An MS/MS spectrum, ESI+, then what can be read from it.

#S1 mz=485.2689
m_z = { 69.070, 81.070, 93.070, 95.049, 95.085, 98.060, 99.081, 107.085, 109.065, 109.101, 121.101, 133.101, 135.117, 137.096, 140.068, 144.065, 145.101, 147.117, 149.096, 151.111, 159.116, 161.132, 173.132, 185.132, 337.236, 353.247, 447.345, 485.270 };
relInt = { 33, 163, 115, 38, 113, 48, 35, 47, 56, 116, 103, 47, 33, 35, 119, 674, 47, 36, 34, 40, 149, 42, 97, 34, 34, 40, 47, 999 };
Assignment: Small ions: 147.117 C11H15+, 145.101 C11H13+, 107.085 C8H11+, 95.085 C7H11+, 93.070 C7H9+, 81.070 C6H9+. Retention time: 218 s.

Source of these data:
Species: Mus musculus
Mass spectrometer: Q Exactive
Method: C18 UHPLC, Q Exactive, positive mode
Strain: C57BL/6N
Material: feces
Dataset: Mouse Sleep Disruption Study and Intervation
